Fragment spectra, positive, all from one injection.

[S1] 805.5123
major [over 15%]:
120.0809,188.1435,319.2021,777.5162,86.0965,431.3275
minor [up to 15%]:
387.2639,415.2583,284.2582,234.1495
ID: Ion formula probably C46H69N4O8+. Confidence 0.64. It comes off at 8.6 min.
Assigned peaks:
- m/z 86.0965 C5H12N+
- m/z 120.0809 C8H10N+
- m/z 188.1435 C13H18N+
- m/z 234.1495 C14H20NO2+
- m/z 284.2582 C17H34NO2+
- m/z 319.2021 C18H27N2O3+
- m/z 387.2639 C23H35N2O3+
- m/z 415.2583 C24H35N2O4+
- m/z 431.3275 C26H43N2O3+
- m/z 777.5162 C45H69N4O7+ loss of CO

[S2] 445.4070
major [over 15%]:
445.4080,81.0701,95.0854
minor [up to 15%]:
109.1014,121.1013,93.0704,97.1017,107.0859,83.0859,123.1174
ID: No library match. No confident formula. Small ions: 123.1174 C9H15+, 121.1013 C9H13+, 109.1014 C8H13+, 107.0859 C8H11+, 97.1017 C7H13+, 95.0854 C7H11+, 93.0704 C7H9+, 83.0859 C6H11+, 81.0701 C6H9+. It comes off at 8.6 min.

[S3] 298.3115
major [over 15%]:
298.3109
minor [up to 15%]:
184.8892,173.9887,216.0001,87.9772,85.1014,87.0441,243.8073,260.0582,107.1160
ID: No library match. No confident formula. Small ions: 87.0441 C4H7O2+, 85.1014 C6H13+. It comes off at 8.8 min.

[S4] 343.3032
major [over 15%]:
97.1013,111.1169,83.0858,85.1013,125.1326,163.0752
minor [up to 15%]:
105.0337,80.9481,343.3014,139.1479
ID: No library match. Tentative formulas, best first: C21H43OS+ (85% of fragment height). Small ions: 139.1479 C10H19+, 125.1326 C9H17+, 111.1169 C8H15+, 97.1013 C7H13+, 85.1013 C6H13+, 83.0858 C6H11+. It comes off at 8.8 min.

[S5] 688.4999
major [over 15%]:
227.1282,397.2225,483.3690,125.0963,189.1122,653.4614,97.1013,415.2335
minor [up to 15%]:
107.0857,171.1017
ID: Ion formula probably C37H70NO10+. It comes off at 8.8 min.
Assigned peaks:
- m/z 97.1013 C7H13+
- m/z 107.0857 C8H11+
- m/z 125.0963 C8H13O+
- m/z 171.1017 C9H15O3+
- m/z 189.1122 C9H17O4+
- m/z 227.1282 C12H19O4+
- m/z 415.2335 C21H35O8+
- m/z 483.3690 C28H51O6+
- m/z 653.4614 C37H65O9+ loss of H2O + NH3

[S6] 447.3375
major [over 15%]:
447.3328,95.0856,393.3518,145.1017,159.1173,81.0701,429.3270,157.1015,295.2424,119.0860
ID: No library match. No confident formula. Losses from the precursor: H2O to 429.3270. Small ions: 159.1173 C12H15+, 157.1015 C12H13+, 145.1017 C11H13+, 119.0860 C9H11+, 95.0856 C7H11+, 81.0701 C6H9+. It comes off at 8.8 min.

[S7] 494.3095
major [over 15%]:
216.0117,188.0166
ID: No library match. Tentative formulas, best first: C25H45NNaO7+ (100% of fragment height). It comes off at 8.8 min.

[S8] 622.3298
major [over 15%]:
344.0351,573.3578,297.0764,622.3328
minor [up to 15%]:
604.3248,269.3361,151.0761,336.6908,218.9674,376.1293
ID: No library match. No confident formula. Small ions: 151.0761 C9H11O2+. It comes off at 8.8 min.

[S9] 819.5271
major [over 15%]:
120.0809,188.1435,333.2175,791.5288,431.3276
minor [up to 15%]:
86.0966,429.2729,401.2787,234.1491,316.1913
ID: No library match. No confident formula. Small ions: 120.0809 C8H10N+, 86.0966 C5H12N+. It comes off at 8.9 min.

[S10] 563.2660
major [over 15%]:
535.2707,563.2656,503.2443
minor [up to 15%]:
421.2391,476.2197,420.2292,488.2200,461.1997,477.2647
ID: Ion formula probably C34H35N4O4+. Likely class: Tetrapyrroles and derivatives. Confidence 0.82. It comes off at 8.9 min.
Ranked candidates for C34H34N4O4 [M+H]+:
- C=CC1=C(C)c2cc3[nH]c(cc4nc(cc5[nH]c(cc1n2)c(C)c5CCC(=O)O)C(CCOC=O)=C4C)c(C)c3C=C 0.17
- none of these 0.83
Assigned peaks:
- m/z 420.2292 C25H30N3O3+
- m/z 476.2197 C30H28N4O2+•
- m/z 503.2443 C32H31N4O2+ loss of C2H4O2
- m/z 535.2707 C33H35N4O3+ loss of CO
- m/z 563.2656 C34H35N4O4+ precursor

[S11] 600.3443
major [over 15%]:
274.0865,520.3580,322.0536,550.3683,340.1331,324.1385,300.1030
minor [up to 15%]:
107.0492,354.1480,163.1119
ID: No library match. No confident formula. Small ions: 163.1119 C11H15O+, 107.0492 C7H7O+. It comes off at 9.0 min.

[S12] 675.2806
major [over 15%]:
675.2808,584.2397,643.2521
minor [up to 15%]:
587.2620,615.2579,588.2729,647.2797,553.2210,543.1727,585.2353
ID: C37H40N4NaO7+; most likely C37H40N4O7 as [M+Na]+. No structure assigned. Likely class: Tetrapyrroles and derivatives. This ion alone may not settle the call. Confidence 0.89. It comes off at 9.0 min.
Assigned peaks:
- m/z 587.2620 C34H36N4NaO4+ loss of C3H4O3
- m/z 615.2579 C35H36N4NaO5+ loss of C2H4O2
- m/z 643.2521 C36H36N4NaO6+ loss of CH4O
- m/z 675.2808 C37H40N4NaO7+ precursor

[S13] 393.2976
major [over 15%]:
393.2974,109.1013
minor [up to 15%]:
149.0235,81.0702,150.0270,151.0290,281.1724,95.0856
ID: Ion formula probably C22H42NaO4+. This spectrum alone may not be enough to confirm it. Confidence 0.75. It comes off at 9.0 min.
Ranked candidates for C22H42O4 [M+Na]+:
- Dioctyl adipate, CCCCCCCCOC(=O)CCCCC(=O)OCCCCCCCC 0.26
- Di(2-ethylhexyl) adipate, CCCCC(CC)COC(=O)CCCCC(=O)OCC(CC)CCCC 0.07
- none of these 0.67
Assigned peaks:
- m/z 81.0702 C6H9+
- m/z 109.1013 C8H13+
- m/z 393.2974 C22H42NaO4+ precursor

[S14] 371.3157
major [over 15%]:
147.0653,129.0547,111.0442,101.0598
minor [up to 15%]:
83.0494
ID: [M+H]+ of C22H42O4, probably Di(2-ethylhexyl) adipate, CCCCC(CC)COC(=O)CCCCC(=O)OCC(CC)CCCC. Likely class: Fatty Acyls. Confidence 0.87. It comes off at 9.0 min.
Ranked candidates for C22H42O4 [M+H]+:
- Di(2-ethylhexyl) adipate, CCCCC(CC)COC(=O)CCCCC(=O)OCC(CC)CCCC 0.87
- none of these 0.13
Assigned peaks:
- m/z 83.0494 C5H7O+
- m/z 101.0598 C5H9O2+
- m/z 111.0442 C6H7O2+
- m/z 129.0547 C6H9O3+
- m/z 147.0653 C6H11O4+

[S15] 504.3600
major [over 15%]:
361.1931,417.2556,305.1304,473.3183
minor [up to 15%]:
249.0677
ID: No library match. Tentative formulas, best first: C30H51NO3P+ (100% of fragment height). Losses from the precursor: CH5N to 473.3183. It comes off at 9.1 min.

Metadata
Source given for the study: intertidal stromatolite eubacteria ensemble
Mass spectrometer: Q Exactive
Preparation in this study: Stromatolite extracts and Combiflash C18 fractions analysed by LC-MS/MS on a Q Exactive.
Study design: Stromatolite samples from an intertidal pool were profiled by LC-MS/MS for natural products. Four subsamples (flags) were extracted, and one bulk extract was separated into C18 flash chromatography fractions.
Run details: setting: intertidal pool
Project: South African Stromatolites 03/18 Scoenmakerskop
